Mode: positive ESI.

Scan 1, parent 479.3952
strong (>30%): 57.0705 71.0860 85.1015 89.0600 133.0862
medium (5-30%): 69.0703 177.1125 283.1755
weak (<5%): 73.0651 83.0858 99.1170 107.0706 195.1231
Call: Tentatively 3,6,9,12,15,18-Hexaoxadotriacontan-1-ol, CCCCCCCCCCCCCCOCCOCCOCCOCCOCCOCCO or a related isomer (C26H54O7, [M+H]+). Estimated probability 0.67. RT 6.1 min.
Ranked candidates for C26H54O7 [M+H]+: 3,6,9,12,15,18-Hexaoxadotriacontan-1-ol, CCCCCCCCCCCCCCOCCOCCOCCOCCOCCOCCO, p=0.67; not listed, p=0.33
Annotated peaks: 57.0705: C4H9+; 69.0703: C5H9+; 71.0860: C5H11+; 83.0858: C6H11+; 85.1015: C6H13+; 99.1170: C7H15+; 283.1755: C12H27O7+ loss of C14H28

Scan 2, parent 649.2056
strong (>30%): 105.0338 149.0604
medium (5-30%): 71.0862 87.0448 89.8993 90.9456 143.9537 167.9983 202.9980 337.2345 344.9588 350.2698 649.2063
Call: Small ions: 87.0448 C4H7O2+, 71.0862 C5H11+. RT 6.1 min.

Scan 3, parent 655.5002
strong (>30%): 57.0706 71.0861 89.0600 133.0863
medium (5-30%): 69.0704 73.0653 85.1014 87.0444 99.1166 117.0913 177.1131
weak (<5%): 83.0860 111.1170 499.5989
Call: Tentatively CCCCCCCCCCCCCCOCCOCCOCCOCCOCCOCCOCCOCCOCCOCCO or a related isomer (C34H70O11, [M+H]+). Likely class: Organooxygen compounds. Estimated probability 0.68. RT 6.1 min.
Ranked candidates for C34H70O11 [M+H]+: CCCCCCCCCCCCCCOCCOCCOCCOCCOCCOCCOCCOCCOCCOCCO, p=0.68; not listed, p=0.32
Annotated peaks: 57.0706: C4H9+; 69.0704: C5H9+; 71.0861: C5H11+; 73.0653: C4H9O+; 83.0860: C6H11+; 85.1014: C6H13+; 87.0444: C4H7O2+; 89.0600: C4H9O2+; 99.1166: C7H15+; 117.0913: C6H13O2+; 133.0863: C6H13O3+; 177.1131: C8H17O4+

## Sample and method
Organism: Homo sapiens
MS platform: Q Exactive
Preparation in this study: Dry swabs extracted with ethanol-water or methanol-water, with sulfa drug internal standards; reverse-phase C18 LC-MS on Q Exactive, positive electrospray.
Time: day 8
Extract: ethanol-water (1:1)
Treatment: bacteriophage therapy with antibiotics
Method: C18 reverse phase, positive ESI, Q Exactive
Clinical group: Staphylococcus aureus device infection
Material: skin swab
Data set: Bacteriophage
